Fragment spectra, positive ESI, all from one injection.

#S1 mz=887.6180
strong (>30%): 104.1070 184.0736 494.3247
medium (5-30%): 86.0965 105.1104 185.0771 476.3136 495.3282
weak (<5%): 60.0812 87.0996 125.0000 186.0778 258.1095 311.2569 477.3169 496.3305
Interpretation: By mass alone: 104.1070 C5H14NO+, 86.0965 C5H12N+. Possible markers: 104.1070 (choline). No confident formula. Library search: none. It comes off at 5.0 min.

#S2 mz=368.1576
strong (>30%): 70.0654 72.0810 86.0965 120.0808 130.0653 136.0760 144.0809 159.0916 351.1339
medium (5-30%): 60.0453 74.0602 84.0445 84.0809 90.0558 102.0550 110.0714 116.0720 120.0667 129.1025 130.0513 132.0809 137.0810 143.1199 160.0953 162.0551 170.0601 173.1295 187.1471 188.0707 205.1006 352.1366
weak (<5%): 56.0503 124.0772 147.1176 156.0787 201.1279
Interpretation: Likely Tryptophyltyrosine, NC(Cc1c[nH]c2ccccc12)C(=O)NC(Cc1ccc(O)cc1)C(=O)O or a close isomer (C20H21N3O4, [M+H]+). Estimated probability 0.72. It comes off at 2.2 min.
Fragment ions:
  56.0503 = C3H6N+
  60.0453 = C2H6NO+
  70.0654 = C4H8N+
  72.0810 = C4H10N+
  74.0602 = C3H8NO+
  84.0445 = C4H6NO+
  84.0809 = C5H10N+
  86.0965 = C5H12N+
  90.0558 = C3H8NO2+
  102.0550 = C4H8NO2+
  110.0714 = C5H8N3+
  120.0667 = C4H10NO3+
  120.0808 = C8H10N+
  129.1025 = C6H13N2O+
  130.0653 = C9H8N+
  132.0809 = C9H10N+
  136.0760 = C8H10NO+
  144.0809 = C10H10N+
  147.1176 = C11H15+
  159.0916 = C10H11N2+
  162.0551 = C9H8NO2+
  170.0601 = C11H8NO+ (C9H14N2O3 lost)
  187.1471 = C14H19+ (C6H3N3O4 lost)
  188.0707 = C11H10NO2+ (C9H12N2O2 lost)
  201.1279 = C14H17O+ (C6H5N3O3 lost)
  205.1006 = C16H13+ (C4H9N3O4 lost)
  351.1339 = C20H19N2O4+ (NH3 lost)
Chance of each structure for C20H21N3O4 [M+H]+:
  Tryptophyltyrosine, NC(Cc1c[nH]c2ccccc12)C(=O)NC(Cc1ccc(O)cc1)C(=O)O 0.72
  something else 0.28

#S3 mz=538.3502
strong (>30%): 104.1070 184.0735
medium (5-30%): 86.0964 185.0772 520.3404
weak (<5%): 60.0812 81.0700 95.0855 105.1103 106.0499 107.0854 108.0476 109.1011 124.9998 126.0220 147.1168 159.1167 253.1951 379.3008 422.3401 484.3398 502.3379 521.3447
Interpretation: Likely the lipid LPC 18:1;O (C26H52NO8P, [M+H]+). Estimated probability 0.90. It comes off at 4.5 min.
Fragment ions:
  86.0964 = C5H12N+
  104.1070 = C5H14NO+
  124.9998 = C2H6O4P+
  184.0735 = C5H15NO4P+
  520.3404 = C26H51NO7P+ (H2O lost)

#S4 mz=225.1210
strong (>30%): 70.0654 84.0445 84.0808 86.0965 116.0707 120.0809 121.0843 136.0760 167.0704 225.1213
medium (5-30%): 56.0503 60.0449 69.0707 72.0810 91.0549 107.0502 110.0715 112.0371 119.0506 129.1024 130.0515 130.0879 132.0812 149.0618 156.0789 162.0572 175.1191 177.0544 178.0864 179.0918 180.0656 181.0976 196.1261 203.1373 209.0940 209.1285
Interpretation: Tentative composition C9H18N2NaO3+. This scan alone may not settle the call. Estimated probability 0.88. It comes off at 0.6 min.
Fragment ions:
  56.0503 = C3H6N+ (C6H12NNaO3 lost)
  60.0449 = C2H6NO+ (C7H12NNaO2 lost)
  69.0707 = C5H9+ (C4H9N2NaO3 lost)
  70.0654 = C4H8N+ (C5H10NNaO3 lost)
  72.0810 = C4H10N+ (C5H8NNaO3 lost)
  84.0445 = C4H6NO+ (C5H12NNaO2 lost)
  84.0808 = C5H10N+ (C4H8NNaO3 lost)
  86.0965 = C5H12N+ (C4H6NNaO3 lost)
  91.0549 = C7H7+ (C2H11N2NaO3 lost)
  107.0502 = C7H7O+ (C2H11N2NaO2 lost)
  112.0371 = C3H7NNaO2+ (C6H11NO lost)
  116.0707 = C5H10NO2+ (C4H8NNaO lost)
  120.0809 = C8H10N+ (CH8NNaO3 lost)
  129.1024 = C6H13N2O+ (C3H5NaO2 lost)
  132.0812 = C9H10N+ (H8NNaO3 lost)
  136.0760 = C8H10NO+ (CH8NNaO2 lost)
  225.1213 = C9H18N2NaO3+ (precursor)

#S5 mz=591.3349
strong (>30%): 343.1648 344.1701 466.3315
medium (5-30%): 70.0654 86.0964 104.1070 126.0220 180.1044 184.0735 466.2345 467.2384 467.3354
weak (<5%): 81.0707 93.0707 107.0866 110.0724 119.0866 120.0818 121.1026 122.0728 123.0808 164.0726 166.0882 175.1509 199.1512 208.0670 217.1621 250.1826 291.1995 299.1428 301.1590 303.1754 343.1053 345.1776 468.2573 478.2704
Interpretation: By mass alone: 104.1070 C5H14NO+, 86.0964 C5H12N+, 70.0654 C4H8N+. No confident formula. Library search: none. It comes off at 3.7 min.

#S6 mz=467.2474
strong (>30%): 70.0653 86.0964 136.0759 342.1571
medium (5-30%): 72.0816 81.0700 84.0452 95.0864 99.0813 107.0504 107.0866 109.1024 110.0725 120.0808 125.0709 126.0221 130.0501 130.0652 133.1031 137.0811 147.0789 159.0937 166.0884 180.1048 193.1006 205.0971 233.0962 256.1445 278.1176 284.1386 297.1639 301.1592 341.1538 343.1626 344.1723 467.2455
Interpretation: By mass alone: 130.0652 C9H8N+, 130.0501 C5H8NO3+, 120.0808 C8H10N+, 109.1024 C8H13+, 107.0866 C8H11+, 107.0504 C7H7O+, 99.0813 C6H11O+, 95.0864 C7H11+, 86.0964 C5H12N+, 84.0452 C4H6NO+, 81.0700 C6H9+, 72.0816 C4H10N+, 70.0653 C4H8N+. Possible markers: 120.0808 (phenylalanine immonium), 86.0964 (leucine or isoleucine immonium), 70.0653 (proline immonium). No confident formula. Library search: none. It comes off at 3.2 min.

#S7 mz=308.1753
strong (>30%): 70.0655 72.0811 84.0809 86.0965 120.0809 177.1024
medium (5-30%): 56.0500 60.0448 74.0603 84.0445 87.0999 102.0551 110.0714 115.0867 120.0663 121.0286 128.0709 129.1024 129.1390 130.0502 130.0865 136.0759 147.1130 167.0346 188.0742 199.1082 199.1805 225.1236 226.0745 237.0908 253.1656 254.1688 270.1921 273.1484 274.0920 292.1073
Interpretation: By mass alone: 130.0502 C5H8NO3+, 129.1390 C7H17N2+, 120.0809 C8H10N+, 120.0663 C4H10NO3+, 115.0867 C5H11N2O+, 102.0551 C4H8NO2+, 86.0965 C5H12N+, 84.0809 C5H10N+, 84.0445 C4H6NO+, 74.0603 C3H8NO+, 72.0811 C4H10N+, 70.0655 C4H8N+, 60.0448 C2H6NO+, 56.0500 C3H6N+. Possible markers: 120.0809 (phenylalanine immonium), 86.0965 (leucine or isoleucine immonium), 84.0809 (lysine or pipecolate immonium). No confident formula. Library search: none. It comes off at 0.7 min.

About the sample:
Organism or sample type: Mus musculus
Mass spectrometer: Q-Exactive
Preparation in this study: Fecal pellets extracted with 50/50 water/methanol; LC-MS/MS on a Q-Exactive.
Run details: dose: 6 weeks; latitude and longitude as deposited: 32.84 N, 117.26 W; cage: 6; setting: In chamber; treatment: intermittent hypoxia (IHH); extract: 50/50 water/methanol; material: feces; genotype: LDLR knockout; medium: high-fat diet; time: collection 13
Dataset: Mouse Fecal Metabolites
